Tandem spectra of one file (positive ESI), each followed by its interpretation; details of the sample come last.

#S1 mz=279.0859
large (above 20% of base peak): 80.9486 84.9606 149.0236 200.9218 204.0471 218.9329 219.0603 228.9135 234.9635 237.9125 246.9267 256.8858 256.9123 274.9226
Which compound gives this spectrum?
Unknown. Elutes at 1.1 min.

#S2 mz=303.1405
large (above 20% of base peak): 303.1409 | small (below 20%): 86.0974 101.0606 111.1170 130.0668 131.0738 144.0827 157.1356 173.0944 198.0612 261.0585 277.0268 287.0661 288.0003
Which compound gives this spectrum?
Fragments with one fitting formula: 111.1170 C8H15+. Elutes at 1.0 min.

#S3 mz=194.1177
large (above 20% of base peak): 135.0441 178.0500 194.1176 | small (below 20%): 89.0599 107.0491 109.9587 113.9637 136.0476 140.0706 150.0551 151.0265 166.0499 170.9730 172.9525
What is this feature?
C11H16NO2+; most likely C11H15NO2 as [M+H]+. No structure assigned. (p = 0.72). Elutes at 1.1 min.
Fragment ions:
194.1176 C11H16NO2+ (precursor)
150.0551 C8H8NO2+
140.0706 C7H10NO2+
135.0441 C8H7O2+
107.0491 C7H7O+

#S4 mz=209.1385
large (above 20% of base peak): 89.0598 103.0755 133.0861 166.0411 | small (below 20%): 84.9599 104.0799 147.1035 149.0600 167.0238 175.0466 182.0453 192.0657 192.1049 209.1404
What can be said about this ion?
Tentatively COCCOCCOCCOCCO (C9H20O5, [M+H]+). Likely class: Organooxygen compounds. (p = 0.52). Elutes at 1.2 min.
Structure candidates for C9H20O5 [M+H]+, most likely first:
COCCOCCOCCOCCO (52%)
none of these (48%)
Fragment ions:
209.1404 C9H21O5+ (precursor)
133.0861 C6H13O3+
103.0755 C5H11O2+
89.0598 C4H9O2+

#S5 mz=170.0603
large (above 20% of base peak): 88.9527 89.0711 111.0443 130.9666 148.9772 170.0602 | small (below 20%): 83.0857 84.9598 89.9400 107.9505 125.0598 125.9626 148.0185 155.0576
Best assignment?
Best ion formula, uncertain: C11H8NO+. This ion alone may not settle the call. Some main peaks are unassigned, so the spectrum may be mixed. Elutes at 1.0 min.

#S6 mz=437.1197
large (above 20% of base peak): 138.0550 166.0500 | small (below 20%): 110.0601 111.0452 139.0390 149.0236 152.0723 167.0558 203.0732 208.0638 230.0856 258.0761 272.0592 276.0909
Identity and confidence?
Fragments with one fitting formula: 139.0390 C7H7O3+, 138.0550 C7H8NO2+, 110.0601 C6H8NO+. Elutes at 1.2 min.

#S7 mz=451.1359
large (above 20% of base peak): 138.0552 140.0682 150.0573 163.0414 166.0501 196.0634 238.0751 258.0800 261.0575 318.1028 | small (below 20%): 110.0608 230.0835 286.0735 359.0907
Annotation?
Fragments with one fitting formula: 138.0552 C7H8NO2+, 110.0608 C6H8NO+. Elutes at 1.1 min.

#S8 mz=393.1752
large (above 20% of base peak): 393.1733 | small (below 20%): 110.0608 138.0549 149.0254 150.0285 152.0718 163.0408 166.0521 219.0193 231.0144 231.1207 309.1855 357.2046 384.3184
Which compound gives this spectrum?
Best ion formula, uncertain: C15H30NaO10+. This scan alone may not settle the call. Elutes at 1.2 min.

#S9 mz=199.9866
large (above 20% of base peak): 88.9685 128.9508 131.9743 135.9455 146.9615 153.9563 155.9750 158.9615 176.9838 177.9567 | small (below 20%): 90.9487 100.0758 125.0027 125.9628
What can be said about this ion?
Likely inorganic or metal-containing ion. (p = 0.80). Elutes at 1.1 min.

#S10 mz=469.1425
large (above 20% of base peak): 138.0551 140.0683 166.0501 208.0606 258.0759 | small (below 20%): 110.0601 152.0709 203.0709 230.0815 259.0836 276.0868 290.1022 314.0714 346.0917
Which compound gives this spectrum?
Fragments with one fitting formula: 152.0709 C8H10NO2+, 138.0551 C7H8NO2+, 110.0601 C6H8NO+. Elutes at 1.2 min.

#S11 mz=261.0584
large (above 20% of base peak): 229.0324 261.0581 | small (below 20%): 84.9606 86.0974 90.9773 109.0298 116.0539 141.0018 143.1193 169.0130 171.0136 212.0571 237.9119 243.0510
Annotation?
Neutral losses: CH4O to 229.0324. Elutes at 1.1 min.

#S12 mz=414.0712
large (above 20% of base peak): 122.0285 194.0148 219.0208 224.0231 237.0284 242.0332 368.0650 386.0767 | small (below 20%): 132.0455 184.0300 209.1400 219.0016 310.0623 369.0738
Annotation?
Neutral losses: CO to 386.0767, CH2O2 to 368.0650. Elutes at 1.2 min.

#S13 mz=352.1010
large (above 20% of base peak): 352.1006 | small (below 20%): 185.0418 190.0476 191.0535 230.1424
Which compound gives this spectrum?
C14H19NNaO8+; most likely C14H19NO8 as [M+Na]+. No structure assigned. (p = 0.71). Elutes at 1.2 min.
Structure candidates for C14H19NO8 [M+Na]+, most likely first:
Lithospermoside, N#CC=C1C=CC(O)C(O)C1OC1OC(CO)C(O)C(O)C1O (10%)
none of these (90%)
Fragment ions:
352.1006 C14H19NNaO8+ (precursor)
190.0476 C8H9NNaO3+
185.0418 C6H10NaO5+

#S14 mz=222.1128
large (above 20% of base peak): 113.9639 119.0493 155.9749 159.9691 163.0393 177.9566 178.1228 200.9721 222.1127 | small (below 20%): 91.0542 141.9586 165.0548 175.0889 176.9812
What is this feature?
Ion formula C12H16NO3+; adduct and structure open. Elutes at 1.1 min.

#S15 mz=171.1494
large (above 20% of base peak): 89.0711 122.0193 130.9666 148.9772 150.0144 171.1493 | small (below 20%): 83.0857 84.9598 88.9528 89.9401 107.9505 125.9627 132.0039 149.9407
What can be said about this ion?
Best ion formula, uncertain: C9H19N2O+. This scan alone may not settle the call. Some main peaks are unassigned, so the spectrum may be mixed. Elutes at 1.1 min.

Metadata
Organism or sample type: Zea mays
Instrument: Q-Exactive
Preparation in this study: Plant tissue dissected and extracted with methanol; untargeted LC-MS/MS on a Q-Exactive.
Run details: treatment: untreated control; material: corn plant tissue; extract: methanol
Project: Corn-Bacillus Interaction V
Accession: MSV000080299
